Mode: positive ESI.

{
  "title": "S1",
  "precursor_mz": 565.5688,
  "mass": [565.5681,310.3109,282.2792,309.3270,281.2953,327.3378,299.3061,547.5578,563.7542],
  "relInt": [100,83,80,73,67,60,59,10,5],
  "assignment": ["C36H73N2O2+ (precursor)","C20H40NO+","C18H36NO+","C20H41N2+","C18H37N2+","C20H43N2O+","C18H39N2O+","C36H71N2O+ loss of H2O",""]
}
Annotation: Likely N-[2-(hexadecanoylamino)ethyl]octadecanamide, CCCCCCCCCCCCCCCCCC(=O)NCCNC(=O)CCCCCCCCCCCCCCC or a close isomer (C36H72N2O2, [M+H]+). Class: Fatty Acyls. Estimated probability 0.73. Elutes at 7.7 min.
Chance of each structure for C36H72N2O2 [M+H]+: N-[2-(hexadecanoylamino)ethyl]octadecanamide, CCCCCCCCCCCCCCCCCC(=O)NCCNC(=O)CCCCCCCCCCCCCCC: 0.73 | other: 0.27

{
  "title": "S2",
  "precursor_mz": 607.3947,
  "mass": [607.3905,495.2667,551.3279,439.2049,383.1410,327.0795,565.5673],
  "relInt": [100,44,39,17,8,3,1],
  "assignment": ["C38H56O4P+ (precursor)","C30H40O4P+","C34H48O4P+ loss of C4H8","C26H32O4P+","C22H24O4P+","",""]
}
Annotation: C38H56O4P+; most likely C38H55O4P as [M+H]+. No structure assigned. Estimated probability 0.87. Elutes at 7.7 min.
Chance of each structure for C38H55O4P [M+H]+: CC(C)(C)c1ccc(OP(=O)(Oc2ccc(C(C)(C)C)cc2C(C)(C)C)Oc2ccc(C(C)(C)C)cc2C(C)(C)C)cc1 (in silico): 0.16 | (2-tert-butylphenyl) bis(2,4-ditert-butylphenyl) phosphate, CC(C)(C)c1ccc(OP(=O)(Oc2ccccc2C(C)(C)C)Oc2ccc(C(C)(C)C)cc2C(C)(C)C)c(C(C)(C)C)c1: 0.04 | other: 0.80

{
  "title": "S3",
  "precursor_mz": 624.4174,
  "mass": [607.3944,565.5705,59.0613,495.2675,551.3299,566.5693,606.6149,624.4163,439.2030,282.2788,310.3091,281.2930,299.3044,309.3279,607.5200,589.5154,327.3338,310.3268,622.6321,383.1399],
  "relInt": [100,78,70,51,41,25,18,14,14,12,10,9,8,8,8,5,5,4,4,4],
  "assignment": ["C38H56O4P+ loss of NH3","","","C30H40O4P+","C34H48O4P+ loss of C4H11N","","","C38H59NO4P+ (precursor)","C26H32O4P+","C18H36NO+","C20H40NO+","","","","","","","","",""]
}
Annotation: Tentative composition C38H59NO4P+. Another ion of the same compound would help confirm this. Estimated probability 0.79. Elutes at 7.7 min.

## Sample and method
Sample metadata: method: QTOF positive mode; run type: pooled QC
Data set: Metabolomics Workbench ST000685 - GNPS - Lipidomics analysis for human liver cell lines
